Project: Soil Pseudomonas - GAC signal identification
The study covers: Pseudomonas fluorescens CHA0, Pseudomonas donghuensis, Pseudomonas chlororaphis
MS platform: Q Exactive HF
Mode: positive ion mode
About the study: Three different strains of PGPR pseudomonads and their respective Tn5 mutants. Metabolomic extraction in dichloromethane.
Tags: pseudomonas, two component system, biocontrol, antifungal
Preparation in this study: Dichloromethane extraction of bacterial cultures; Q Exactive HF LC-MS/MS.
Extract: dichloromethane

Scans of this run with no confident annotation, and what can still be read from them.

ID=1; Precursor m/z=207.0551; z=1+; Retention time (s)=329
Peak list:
179.0602	100% = C12H7N2+ (loss of CO)
197.0707	23%
207.0547	18% = C13H7N2O+ precursor
115.9639	6%
165.1127	4%
109.1011	3%
133.9749	3%
189.0374	3%
95.0857	2%
57.0705	2%
Annotation: Likely phenazine-1-carboxylic acid, O=C(O)c1cccc2nc3ccccc3nc12 (C13H8N2O2, [M+H-H2O]+). A better scan would help confirm this.
Candidates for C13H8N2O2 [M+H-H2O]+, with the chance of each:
- 0.79 phenazine-1-carboxylic acid, O=C(O)c1cccc2nc3ccccc3nc12
- 0.21 other

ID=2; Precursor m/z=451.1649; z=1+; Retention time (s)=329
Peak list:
195.1166	100% = C15H15+
249.0656	86% = C15H9N2O2+
141.0698	72% = C11H9+
167.0855	69% = C13H11+
180.0934	53% = C14H12+•
251.0811	52% = C15H11N2O2+
267.0751	43%
165.0698	41% = C13H9+
433.1546	32% = C28H21N2O3+ (loss of H2O)
153.0698	26% = C12H9+
363.1118	25%
222.0787	22% = C14H10N2O+•
265.0602	22% = C15H9N2O3+ (loss of C13H14O)
415.1443	20% = C28H19N2O2+ (loss of 2 H2O)
Annotation: Best ion formula, uncertain: C28H23N2O4+.

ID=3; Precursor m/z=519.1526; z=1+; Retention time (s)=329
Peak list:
501.1415	100% = C29H22N2NaO5+ (loss of H2O)
261.0270	42%
181.1006	34% = C14H13+
483.1290	10%
225.0622	10%
195.1158	9%
74.0968	7% = C4H12N+
269.7410	5%
141.0704	5% = C11H9+
209.2335	5%
244.0654	5%
481.8236	5%
112.1360	4%
Annotation: Best ion formula, uncertain: C29H24N2NaO6+. This ion alone may not settle the call.

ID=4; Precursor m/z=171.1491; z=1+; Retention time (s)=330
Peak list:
89.0713	100% = C3H9N2O+ (loss of C6H10)
72.0449	92% = C3H6NO+ (loss of C6H13N)
171.1491	89% = C9H19N2O+ precursor
83.0859	22% = C6H11+ (loss of C3H8N2O)
55.0549	8% = C4H7+ (loss of C5H12N2O)
153.0695	6%
143.0849	5%
129.0701	3%
100.1122	3%
Annotation: Ion C9H19N2O+, likely [M+H]+ of C9H18N2O; structure open.
Candidates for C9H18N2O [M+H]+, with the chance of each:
- 0.28 3-Cyclohexyl-1,1-dimethylurea, CN(C)C(=O)NC1CCCCC1
- 0.72 other

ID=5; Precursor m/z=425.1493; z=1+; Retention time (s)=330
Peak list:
249.0657	100% = C15H9N2O2+ (loss of C11H12O2)
267.0761	44% = C15H11N2O3+ (loss of C11H10O)
389.1300	19% = C26H17N2O2+ (loss of 2 H2O)
235.0864	17% = C15H11N2O+ (loss of C11H10O3)
223.0858	15%
363.1098	13%
263.0808	12% = C16H11N2O2+ (loss of C10H10O2)
407.1373	9%
221.0707	8% = C14H9N2O+
193.0757	6% = C13H9N2+
381.1587	5%
225.0650	5%
281.0915	4% = C16H13N2O3+ (loss of C10H8O)
141.0705	4%
Annotation: Ion C26H21N2O4+, likely [M+H]+ of C26H20N2O4; structure open.

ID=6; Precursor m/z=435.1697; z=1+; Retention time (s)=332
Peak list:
249.0656	100% = C15H9N2O2+ (loss of C13H14O)
267.0761	59% = C15H11N2O3+ (loss of C13H12)
417.1595	16% = C28H21N2O2+ (loss of H2O)
181.1010	14% = C14H13+
167.0854	10% = C13H11+
435.1745	7% = C28H23N2O3+ precursor
193.0763	5% = C13H9N2+
235.0494	4%
251.0814	4% = C15H11N2O2+ (loss of C13H12O)
221.0700	4%
182.1095	4%
155.0847	4%
399.1501	4%
169.1007	4%
Annotation: Best ion formula, uncertain: C28H23N2O3+.

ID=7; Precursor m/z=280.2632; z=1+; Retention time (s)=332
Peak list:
95.0858	100% = C7H11+ (loss of C11H23NO)
81.0703	83% = C6H9+ (loss of C12H25NO)
69.0704	70% = C5H9+
83.0859	63% = C6H11+ (loss of C12H23NO)
109.1013	57% = C8H13+ (loss of C10H21NO)
67.0548	47% = C5H7+
245.2262	42% = C18H29+ (loss of H2O + NH3)
55.0549	41% = C4H7+
263.2363	39% = C18H31O+ (loss of NH3)
97.1016	38% = C7H13+ (loss of C11H21NO)
57.0705	27% = C4H9+
123.1170	27% = C9H15+ (loss of C9H19NO)
133.1009	26% = C10H13+ (loss of C8H21NO)
93.0699	23% = C7H9+ (loss of C11H25NO)
Annotation: Tentatively the lipid FA 18:2 amide (C18H33NO, [M+H]+).

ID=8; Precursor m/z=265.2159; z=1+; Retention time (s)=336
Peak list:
181.1221	100% = C11H17O2+ (loss of C6H12)
265.2158	78% = C17H29O2+ precursor
111.0443	50% = C6H7O2+ (loss of C11H22)
57.0705	37% = C4H9+
195.1378	31% = C12H19O2+ (loss of C5H10)
85.1016	27% = C6H13+ (loss of C11H16O2)
71.0861	23% = C5H11+ (loss of C12H18O2)
123.0441	9% = C7H7O2+ (loss of C10H22)
107.0494	5% = C7H7O+ (loss of C10H22O)
53.0029	4%
191.1177	2%
137.0598	2%
Annotation: [M+H]+ of C17H28O2; best candidate, uncertain: Resorstatin, CCCCCCc1c(O)cc(CCCCC)cc1O. Likely class: Phenols.
Candidates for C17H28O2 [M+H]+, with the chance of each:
- 0.57 Resorstatin, CCCCCCc1c(O)cc(CCCCC)cc1O
- 0.03 4-hexyl-5-pentylbenzene-1,2-diol, CCCCCCc1cc(O)c(O)cc1CCCCC
- 0.40 other

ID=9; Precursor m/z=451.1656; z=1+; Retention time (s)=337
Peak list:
249.0658	100% = C15H9N2O2+
433.1946	61%
267.0760	56% = C15H11N2O3+ (loss of C13H12O)
405.1964	33%
235.0862	28% = C15H11N2O+
207.0916	27% = C14H11N2+
363.1120	15%
223.0866	13% = C14H11N2O+
251.0803	11%
369.3555	10%
193.0756	9% = C13H9N2+
237.1009	8%
129.0702	7% = C10H9+
167.0859	7% = C13H11+
Annotation: Ion C28H23N2O4+, likely [M+H]+ of C28H22N2O4; structure open. A better scan would help confirm this.

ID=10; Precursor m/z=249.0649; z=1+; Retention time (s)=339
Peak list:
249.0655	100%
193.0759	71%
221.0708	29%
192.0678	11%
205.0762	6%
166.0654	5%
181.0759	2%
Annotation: Likely calcium adduct ion: CaC9H13N4O2+.

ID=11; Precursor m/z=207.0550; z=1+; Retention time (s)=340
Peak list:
179.0602	100% = C12H7N2+ (loss of CO)
137.0596	27%
197.0710	20%
207.0549	17% = C13H7N2O+ precursor
123.0443	8%
109.0649	6%
115.9643	3%
165.1136	3%
55.0549	2%
81.0704	2%
Annotation: Likely phenazine-1-carboxylic acid, O=C(O)c1cccc2nc3ccccc3nc12 (C13H8N2O2, [M+H-H2O]+). Likely class: Diazanaphthalenes. A better scan would help confirm this.
Candidates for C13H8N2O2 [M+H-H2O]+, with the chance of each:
- 0.76 phenazine-1-carboxylic acid, O=C(O)c1cccc2nc3ccccc3nc12
- 0.04 phenazin-1-yl formate, O=COc1cccc2nc3ccccc3nc12
- 0.20 other

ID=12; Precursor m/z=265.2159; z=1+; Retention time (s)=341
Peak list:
181.1222	100% = C11H17O2+ (loss of C6H12)
265.2155	79% = C17H29O2+ precursor
57.0705	50% = C4H9+
111.0443	47% = C6H7O2+ (loss of C11H22)
195.1377	31% = C12H19O2+ (loss of C5H10)
85.1017	28% = C6H13+ (loss of C11H16O2)
71.0861	25% = C5H11+ (loss of C12H18O2)
97.0401	12%
69.0705	11% = C5H9+ (loss of C12H20O2)
95.0854	7% = C7H11+ (loss of C10H18O2)
83.0856	7% = C6H11+ (loss of C11H18O2)
107.0490	6% = C7H7O+ (loss of C10H22O)
123.0438	6% = C7H7O2+ (loss of C10H22)
209.1530	6% = C13H21O2+ (loss of C4H8)
Annotation: [M+H]+ of C17H28O2; best candidate, uncertain: Resorstatin, CCCCCCc1c(O)cc(CCCCC)cc1O. Likely class: Phenols.
Candidates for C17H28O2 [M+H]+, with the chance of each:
- 0.54 Resorstatin, CCCCCCc1c(O)cc(CCCCC)cc1O
- 0.03 4-hexyl-5-pentylbenzene-1,2-diol, CCCCCCc1cc(O)c(O)cc1CCCCC
- 0.43 other

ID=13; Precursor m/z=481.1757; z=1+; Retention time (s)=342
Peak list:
249.0656	100% = C15H9N2O2+
267.0761	60% = C15H11N2O3+
363.1123	19% = C24H15N2O2+ (loss of C5H10O3)
447.1698	12%
251.0814	9% = C15H11N2O2+
197.0957	5% = C14H13O+
193.0760	5% = C13H9N2+
429.1591	5%
269.0917	4% = C15H13N2O3+
221.0705	4%
223.0860	4%
263.0813	3%
250.0721	3%
381.1224	3%
Annotation: Ion C29H25N2O5+, likely [M+H]+ of C29H24N2O5; structure open. Likely class: Diazanaphthalenes.

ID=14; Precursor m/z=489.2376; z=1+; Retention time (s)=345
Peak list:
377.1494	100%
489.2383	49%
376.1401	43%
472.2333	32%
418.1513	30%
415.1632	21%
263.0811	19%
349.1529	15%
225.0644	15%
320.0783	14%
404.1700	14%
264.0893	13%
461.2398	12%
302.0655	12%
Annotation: Best ion formula, uncertain: C29H33N2O5+. A better scan would help confirm this.

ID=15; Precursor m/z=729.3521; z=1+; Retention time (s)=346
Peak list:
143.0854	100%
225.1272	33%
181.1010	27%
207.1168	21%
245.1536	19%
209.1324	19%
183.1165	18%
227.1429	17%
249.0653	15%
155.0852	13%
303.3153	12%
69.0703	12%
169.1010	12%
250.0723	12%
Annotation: Low-mass fragments fit 169.1010 C13H13+, 143.0854 C11H11+, 69.0703 C5H9+. No confident formula. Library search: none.

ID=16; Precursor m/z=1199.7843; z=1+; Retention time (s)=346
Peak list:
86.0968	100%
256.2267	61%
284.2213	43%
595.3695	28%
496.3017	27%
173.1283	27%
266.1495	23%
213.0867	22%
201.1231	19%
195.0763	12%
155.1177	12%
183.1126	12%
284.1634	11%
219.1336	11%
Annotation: Low-mass fragments fit 173.1283 C8H17N2O2+, 155.1177 C8H15N2O+, 86.0968 C5H12N+. No confident formula. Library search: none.

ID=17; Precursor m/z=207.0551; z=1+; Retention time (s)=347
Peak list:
179.0602	100% = C12H7N2+ (loss of CO)
197.0706	21%
207.0547	17% = C13H7N2O+ precursor
122.0965	9%
123.0441	3%
95.0859	3%
165.1134	2%
Annotation: Likely phenazine-1-carboxylic acid, O=C(O)c1cccc2nc3ccccc3nc12 (C13H8N2O2, [M+H-H2O]+). A better scan would help confirm this.
Candidates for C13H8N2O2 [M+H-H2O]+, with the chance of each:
- 0.79 phenazine-1-carboxylic acid, O=C(O)c1cccc2nc3ccccc3nc12
- 0.21 other

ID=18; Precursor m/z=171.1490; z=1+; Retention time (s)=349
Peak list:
89.0713	100% = C3H9N2O+ (loss of C6H10)
72.0449	91% = C3H6NO+ (loss of C6H13N)
171.1490	91% = C9H19N2O+ precursor
83.0860	26% = C6H11+ (loss of C3H8N2O)
55.0549	11% = C4H7+ (loss of C5H12N2O)
69.0703	3%
143.0853	3%
129.0701	2%
Annotation: Ion C9H19N2O+, likely [M+H]+ of C9H18N2O; structure open.
Candidates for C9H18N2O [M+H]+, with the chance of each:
- 0.28 3-Cyclohexyl-1,1-dimethylurea, CN(C)C(=O)NC1CCCCC1
- 0.72 other

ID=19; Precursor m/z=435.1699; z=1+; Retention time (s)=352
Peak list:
249.0655	100% = C15H9N2O2+ (loss of C13H14O)
267.0761	62% = C15H11N2O3+ (loss of C13H12)
417.1587	11%
167.0855	8% = C13H11+
154.1227	5%
193.0759	5% = C13H9N2+
221.0720	3%
219.1219	3%
435.1696	3% = C28H23N2O3+ precursor
181.1014	3%
399.1479	3%
268.0831	2%
251.0811	2%
171.1494	2%
Annotation: Best ion formula, uncertain: C28H23N2O3+.

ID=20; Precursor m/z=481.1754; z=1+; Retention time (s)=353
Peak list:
249.0654	100% = C15H9N2O2+
267.0760	61% = C15H11N2O3+
363.1121	19%
447.1702	13%
251.0813	9% = C15H11N2O2+
197.0956	7% = C14H13O+
429.1628	5%
269.0916	5% = C15H13N2O3+
193.0763	5% = C13H9N2+
221.0709	4% = C14H9N2O+
263.0806	4%
223.0866	4%
381.1231	3%
169.1013	3%
Annotation: Ion C29H25N2O5+, likely [M+H]+ of C29H24N2O5; structure open.

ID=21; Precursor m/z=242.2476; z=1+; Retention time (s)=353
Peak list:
242.2475	100% = C15H32NO+ precursor
57.0705	32% = C4H9+ (loss of C11H23NO)
182.1044	29%
71.0860	17% = C5H11+ (loss of C10H21NO)
224.0535	11%
85.1016	9% = C6H13+ (loss of C9H19NO)
181.1004	5%
196.1200	4%
167.0806	3%
218.7677	3%
180.0889	2%
224.1156	2%
69.0702	2% = C5H9+ (loss of C10H23NO)
180.0638	2%
Annotation: Best ion formula, uncertain: C15H32NO+.

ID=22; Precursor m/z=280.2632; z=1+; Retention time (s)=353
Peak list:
95.0858	100% = C7H11+ (loss of C11H23NO)
81.0703	100% = C6H9+ (loss of C12H25NO)
69.0704	94% = C5H9+
83.0860	78% = C6H11+ (loss of C12H23NO)
109.1014	71% = C8H13+ (loss of C10H21NO)
263.2366	61% = C18H31O+ (loss of NH3)
280.2630	54% = C18H34NO+ precursor
97.1015	54% = C7H13+ (loss of C11H21NO)
67.0548	53% = C5H7+
245.2261	50% = C18H29+ (loss of H2O + NH3)
55.0549	44% = C4H7+
123.1169	37% = C9H15+ (loss of C9H19NO)
57.0705	29% = C4H9+
121.1013	27% = C9H13+ (loss of C9H21NO)
Annotation: Tentatively the lipid FA 18:2 amide (C18H33NO, [M+H]+).

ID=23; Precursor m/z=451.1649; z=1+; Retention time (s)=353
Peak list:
249.0655	100% = C15H9N2O2+
267.0758	50% = C15H11N2O3+ (loss of C13H12O)
167.0854	12% = C13H11+
363.1115	11%
223.0869	10% = C14H11N2O+
221.2656	8%
433.1537	8%
221.0708	7% = C14H9N2O+
74.0970	6%
193.0758	6% = C13H9N2+
237.0651	6% = C14H9N2O2+
249.0947	5%
251.0814	5% = C15H11N2O2+
250.0725	5%
Annotation: Ion C28H23N2O4+, likely [M+H]+ of C28H22N2O4; structure open.

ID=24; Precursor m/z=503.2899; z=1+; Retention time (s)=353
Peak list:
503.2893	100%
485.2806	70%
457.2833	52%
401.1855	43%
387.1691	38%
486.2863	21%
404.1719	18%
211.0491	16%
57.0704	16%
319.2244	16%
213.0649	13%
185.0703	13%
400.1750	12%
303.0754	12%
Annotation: Losses from the precursor: H2O to 485.2806. Low-mass fragments fit 57.0704 C4H9+. No confident formula. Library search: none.

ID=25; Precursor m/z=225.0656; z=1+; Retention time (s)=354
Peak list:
225.0654	100% = C13H9N2O2+ precursor
207.0549	41% = C13H7N2O+ (loss of H2O)
179.0600	16% = C12H7N2+ (loss of CH2O2)
197.0712	2% = C12H9N2O+ (loss of CO)
Annotation: Likely phenazine-1-carboxylic acid, O=C(O)c1cccc2nc3ccccc3nc12 (C13H8N2O2, [M+H]+). Likely class: Diazanaphthalenes.
Candidates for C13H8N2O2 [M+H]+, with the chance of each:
- 0.90 phenazine-1-carboxylic acid, O=C(O)c1cccc2nc3ccccc3nc12
- 0.10 other

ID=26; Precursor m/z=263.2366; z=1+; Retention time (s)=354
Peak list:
95.0858	100% = C7H11+ (loss of C11H20O)
81.0703	93% = C6H9+ (loss of C12H22O)
67.0547	69% = C5H7+ (loss of C13H24O)
109.1013	56% = C8H13+ (loss of C10H18O)
263.2365	47% = C18H31O+ precursor
123.1169	27% = C9H15+ (loss of C9H16O)
169.1778	21%
93.0702	18% = C7H9+ (loss of C11H22O)
245.2240	18%
69.0704	17% = C5H9+ (loss of C13H22O)
121.1009	15% = C9H13+ (loss of C9H18O)
107.0853	13% = C8H11+ (loss of C10H20O)
135.1164	13% = C10H15+ (loss of C8H16O)
83.0858	12% = C6H11+ (loss of C12H20O)
Annotation: The ion is C18H31O+. Likely class: Fatty Acyls.

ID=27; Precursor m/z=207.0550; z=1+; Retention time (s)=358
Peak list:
179.0602	100% = C12H7N2+ (loss of CO)
197.0707	21%
207.0546	17% = C13H7N2O+ precursor
95.0858	6%
81.0701	4%
165.1134	4%
109.1016	3%
Annotation: Likely phenazine-1-carboxylic acid, O=C(O)c1cccc2nc3ccccc3nc12 (C13H8N2O2, [M+H-H2O]+). Likely class: Diazanaphthalenes. A better scan would help confirm this.
Candidates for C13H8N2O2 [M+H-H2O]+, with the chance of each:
- 0.81 phenazine-1-carboxylic acid, O=C(O)c1cccc2nc3ccccc3nc12
- 0.07 phenazin-1-yl formate, O=COc1cccc2nc3ccccc3nc12
- 0.12 other

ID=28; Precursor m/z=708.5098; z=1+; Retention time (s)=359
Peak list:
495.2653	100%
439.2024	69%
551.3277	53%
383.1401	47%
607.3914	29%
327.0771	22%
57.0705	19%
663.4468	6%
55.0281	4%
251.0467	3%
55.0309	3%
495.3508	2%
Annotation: Formula candidates: C46H66N3O3+ (70% of fragment height). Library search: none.

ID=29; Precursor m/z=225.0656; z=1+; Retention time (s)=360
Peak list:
225.0655	100% = C13H9N2O2+ precursor
207.0550	41% = C13H7N2O+ (loss of H2O)
179.0601	17% = C12H7N2+ (loss of CH2O2)
197.0711	2% = C12H9N2O+ (loss of CO)
207.1144	1%
Annotation: Likely phenazine-1-carboxylic acid, O=C(O)c1cccc2nc3ccccc3nc12 (C13H8N2O2, [M+H]+). Likely class: Diazanaphthalenes.
Candidates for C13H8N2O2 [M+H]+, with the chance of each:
- 0.90 phenazine-1-carboxylic acid, O=C(O)c1cccc2nc3ccccc3nc12
- 0.10 other
